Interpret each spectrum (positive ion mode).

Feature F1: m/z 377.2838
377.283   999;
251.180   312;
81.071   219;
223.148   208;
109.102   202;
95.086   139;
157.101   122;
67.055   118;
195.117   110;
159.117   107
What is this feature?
Likely formula C27H40O3 ([M+H-2H2O]+, ion C27H37O+). Likely class: Steroids and steroid derivatives. Estimated probability 0.72. RT 3.4 min.
Ranked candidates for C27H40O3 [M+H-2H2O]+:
- Calcipotriol, C=C1C(=CC=C2CCCC3(C)C2CCC3C(C)C=CC(O)C2CC2)CC(O)CC1O, p=0.37
- CC(C=CC(O)C1CC1)C1CCC2C3=CC=C4CC(O)CC(O)C4(C)C3CCC21C, p=0.16
- other, p=0.47

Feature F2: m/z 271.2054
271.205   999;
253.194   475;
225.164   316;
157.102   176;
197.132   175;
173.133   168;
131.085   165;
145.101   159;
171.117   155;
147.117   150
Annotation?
Neutral losses: C2H6O to 225.164. [M+H-H2O]+ of C19H28O2; best candidate, uncertain: Dehydroepiandrosterone, CC12CCC3C(CC=C4CC(O)CCC43C)C1CCC2=O. Estimated probability 0.61. RT 3.4 min.
Ranked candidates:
- Dehydroepiandrosterone, CC12CCC3C(CC=C4CC(O)CCC43C)C1CCC2=O as [M+H-H2O]+, p=0.61
- 5alpha-Androstan-3,7-Dione, CC12CCCC1C1C(=O)CC3CC(=O)CCC3(C)C1CC2 as [M+H-H2O]+, p=0.05
- CC12CCCCC1=CCC1C2=CCC2(C)C(=O)CCC12 as [M+H]+, p=0.05
- CC12CCC3C(C(=O)CC4CCCCC43C)C1CCC2=O as [M+H-H2O]+, p=0.04
- CC12CCC3C(CCC4CCC(=O)CC43C)C1CCC2=O as [M+H-H2O]+, p=0.03
- other, p=0.22

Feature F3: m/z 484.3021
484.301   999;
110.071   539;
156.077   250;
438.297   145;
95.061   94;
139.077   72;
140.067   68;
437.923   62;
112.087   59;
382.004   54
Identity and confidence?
Neutral losses: CH2O2 to 438.297. Fragments: 156.077 C6H10N3O2+, 110.071 C5H8N3+. Likely formula C24H41N3O7 ([M+H]+, ion C24H42N3O7+). Likely class: Carboxylic acids and derivatives. Estimated probability 0.80. RT 3.4 min.
Ranked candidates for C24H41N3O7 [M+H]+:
- CC(CCCCCCCCCC(=O)NC(Cc1cnc[nH]1)C(=O)O)OC1OC(C)C(O)CC1O (in silico), p=0.11
- other, p=0.89

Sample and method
Organism or sample type: Rattus norvegicus
Mass spectrometer: Q Exactive
Preparation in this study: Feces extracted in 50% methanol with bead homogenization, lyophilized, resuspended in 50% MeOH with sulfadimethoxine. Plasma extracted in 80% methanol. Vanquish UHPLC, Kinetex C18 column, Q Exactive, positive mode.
Time: time point 2
Extract: methanol-water methanol-water (1:1)
Latitude and longitude as deposited: 42.06 N, 87.67 W
Strain: Sprague Dawley
Treatment: prebiotic diet (GOS and polydextrose)
Material: feces
Method: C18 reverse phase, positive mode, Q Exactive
Title: ONR Primary - Stool and Plasma
